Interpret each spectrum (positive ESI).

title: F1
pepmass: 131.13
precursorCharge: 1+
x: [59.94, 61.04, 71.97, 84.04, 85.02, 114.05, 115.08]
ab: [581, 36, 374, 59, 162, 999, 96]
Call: Best ion formula, uncertain: C5H15N4+. This spectrum alone may not be enough to confirm it. RT = 317 s Energy setting: 35.

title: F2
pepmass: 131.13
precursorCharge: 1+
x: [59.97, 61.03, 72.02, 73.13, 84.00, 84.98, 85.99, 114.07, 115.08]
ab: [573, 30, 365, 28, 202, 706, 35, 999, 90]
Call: Best ion formula, uncertain: C5H15N4+. This spectrum alone may not be enough to confirm it. RT = 310 s Energy setting: 35.

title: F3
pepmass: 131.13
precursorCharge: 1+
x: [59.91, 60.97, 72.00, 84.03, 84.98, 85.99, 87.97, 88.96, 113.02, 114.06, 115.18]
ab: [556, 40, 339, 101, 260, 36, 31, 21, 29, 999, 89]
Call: Best ion formula, uncertain: C5H15N4+. This spectrum alone may not be enough to confirm it. RT = 305 s Energy setting: 35.

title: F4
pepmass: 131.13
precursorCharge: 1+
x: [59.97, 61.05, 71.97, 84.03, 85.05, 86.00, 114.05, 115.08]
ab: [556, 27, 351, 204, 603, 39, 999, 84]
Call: Best ion formula, uncertain: C5H15N4+. This spectrum alone may not be enough to confirm it. RT = 312 s Energy setting: 35.

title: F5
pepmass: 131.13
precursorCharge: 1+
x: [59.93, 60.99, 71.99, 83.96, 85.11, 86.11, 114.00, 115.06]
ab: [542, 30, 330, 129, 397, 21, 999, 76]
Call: Best ion formula, uncertain: C5H15N4+. This spectrum alone may not be enough to confirm it. RT = 314 s Energy setting: 35.

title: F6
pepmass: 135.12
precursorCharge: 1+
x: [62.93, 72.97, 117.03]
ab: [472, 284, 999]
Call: Best ion formula, uncertain: C10H15+. This spectrum alone may not be enough to confirm it. RT = 318 s Energy setting: 35.

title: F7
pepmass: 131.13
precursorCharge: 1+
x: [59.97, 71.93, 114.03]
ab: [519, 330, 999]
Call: Best ion formula, uncertain: C5H15N4+. This spectrum alone may not be enough to confirm it. RT = 334 s Energy setting: 35.

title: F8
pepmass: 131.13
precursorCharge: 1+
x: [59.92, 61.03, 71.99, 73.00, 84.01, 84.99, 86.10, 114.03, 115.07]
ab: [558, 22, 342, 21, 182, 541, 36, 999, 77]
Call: Best ion formula, uncertain: C5H15N4+. This spectrum alone may not be enough to confirm it. RT = 307 s Energy setting: 35.

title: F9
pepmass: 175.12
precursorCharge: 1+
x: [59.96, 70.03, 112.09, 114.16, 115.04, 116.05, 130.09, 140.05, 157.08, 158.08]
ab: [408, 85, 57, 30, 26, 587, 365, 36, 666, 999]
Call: Best ion formula, uncertain: C6H15N4O2+. This spectrum alone may not be enough to confirm it. RT = 344 s Energy setting: 35.

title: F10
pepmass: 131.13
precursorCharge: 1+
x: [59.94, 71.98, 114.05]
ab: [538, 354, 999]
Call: Best ion formula, uncertain: C5H15N4+. This spectrum alone may not be enough to confirm it. RT = 330 s Energy setting: 35.

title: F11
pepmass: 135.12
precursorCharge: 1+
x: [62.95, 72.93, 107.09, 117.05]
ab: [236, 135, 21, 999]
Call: Best ion formula, uncertain: C10H15+. This spectrum alone may not be enough to confirm it. RT = 312 s Energy setting: 35.

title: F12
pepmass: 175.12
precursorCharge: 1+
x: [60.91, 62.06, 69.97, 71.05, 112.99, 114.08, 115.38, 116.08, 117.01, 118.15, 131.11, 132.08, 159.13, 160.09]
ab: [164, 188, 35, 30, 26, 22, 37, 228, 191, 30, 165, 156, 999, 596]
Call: Best ion formula, uncertain: C6H15N4O2+. This spectrum alone may not be enough to confirm it. RT = 344 s Energy setting: 35.

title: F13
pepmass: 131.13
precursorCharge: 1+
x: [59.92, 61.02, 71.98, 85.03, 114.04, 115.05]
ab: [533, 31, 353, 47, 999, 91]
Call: Best ion formula, uncertain: C5H15N4+. This spectrum alone may not be enough to confirm it. RT = 320 s Energy setting: 35.

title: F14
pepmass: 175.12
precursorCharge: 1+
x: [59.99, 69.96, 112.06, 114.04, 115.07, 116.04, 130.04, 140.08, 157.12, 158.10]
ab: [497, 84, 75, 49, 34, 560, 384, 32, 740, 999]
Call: Best ion formula, uncertain: C6H15N4O2+. This spectrum alone may not be enough to confirm it. RT = 345 s Energy setting: 35.

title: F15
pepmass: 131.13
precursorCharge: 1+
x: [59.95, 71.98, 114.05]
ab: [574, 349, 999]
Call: Best ion formula, uncertain: C5H15N4+. This spectrum alone may not be enough to confirm it. RT = 332 s Energy setting: 35.

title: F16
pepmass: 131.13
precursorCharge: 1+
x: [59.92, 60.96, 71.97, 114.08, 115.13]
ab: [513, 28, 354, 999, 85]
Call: Best ion formula, uncertain: C5H15N4+. This spectrum alone may not be enough to confirm it. RT = 323 s Energy setting: 35.

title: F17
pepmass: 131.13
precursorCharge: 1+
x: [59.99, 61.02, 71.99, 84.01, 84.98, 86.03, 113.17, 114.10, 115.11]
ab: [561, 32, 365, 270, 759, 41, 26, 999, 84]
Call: Best ion formula, uncertain: C5H15N4+. This spectrum alone may not be enough to confirm it. RT = 309 s Energy setting: 35.

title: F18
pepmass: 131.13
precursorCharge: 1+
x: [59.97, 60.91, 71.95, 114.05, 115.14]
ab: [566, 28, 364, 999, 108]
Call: Best ion formula, uncertain: C5H15N4+. This spectrum alone may not be enough to confirm it. RT = 326 s Energy setting: 35.

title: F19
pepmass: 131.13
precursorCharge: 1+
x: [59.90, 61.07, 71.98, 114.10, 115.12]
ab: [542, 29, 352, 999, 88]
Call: Best ion formula, uncertain: C5H15N4+. This spectrum alone may not be enough to confirm it. RT = 324 s Energy setting: 35.

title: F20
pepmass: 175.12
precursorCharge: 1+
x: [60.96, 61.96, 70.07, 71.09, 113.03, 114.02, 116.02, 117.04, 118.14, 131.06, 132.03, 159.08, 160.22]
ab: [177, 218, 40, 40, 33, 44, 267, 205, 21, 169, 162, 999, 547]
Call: Best ion formula, uncertain: C6H15N4O2+. This spectrum alone may not be enough to confirm it. RT = 343 s Energy setting: 35.

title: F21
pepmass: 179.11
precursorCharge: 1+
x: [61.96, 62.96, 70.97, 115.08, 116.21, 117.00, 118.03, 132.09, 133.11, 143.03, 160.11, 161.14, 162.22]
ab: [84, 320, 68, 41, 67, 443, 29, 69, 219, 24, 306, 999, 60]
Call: Best ion formula, uncertain: C11H15O2+. This spectrum alone may not be enough to confirm it. RT = 342 s Energy setting: 35.

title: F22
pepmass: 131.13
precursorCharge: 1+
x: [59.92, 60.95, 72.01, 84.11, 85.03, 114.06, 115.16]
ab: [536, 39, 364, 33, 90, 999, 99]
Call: Best ion formula, uncertain: C5H15N4+. This spectrum alone may not be enough to confirm it. RT = 318 s Energy setting: 35.

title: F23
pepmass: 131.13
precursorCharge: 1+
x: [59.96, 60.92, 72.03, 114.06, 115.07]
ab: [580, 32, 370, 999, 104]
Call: Best ion formula, uncertain: C5H15N4+. This spectrum alone may not be enough to confirm it. RT = 327 s Energy setting: 35.

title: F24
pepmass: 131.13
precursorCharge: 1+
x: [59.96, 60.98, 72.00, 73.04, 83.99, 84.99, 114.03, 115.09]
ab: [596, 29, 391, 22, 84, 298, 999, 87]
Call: Best ion formula, uncertain: C5H15N4+. This spectrum alone may not be enough to confirm it. RT = 315 s Energy setting: 35.

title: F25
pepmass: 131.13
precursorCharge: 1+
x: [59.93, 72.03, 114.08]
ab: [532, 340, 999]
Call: Best ion formula, uncertain: C5H15N4+. This spectrum alone may not be enough to confirm it. RT = 329 s Energy setting: 35.

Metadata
Listed for the study as a whole: Medicago truncatula, blank sample
Mass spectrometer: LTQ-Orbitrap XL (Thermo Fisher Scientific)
Run details: organism: Medicago truncatula; tissue: shoot; cultivar: Jemalong A17; treatment: 15N-labeled
Study: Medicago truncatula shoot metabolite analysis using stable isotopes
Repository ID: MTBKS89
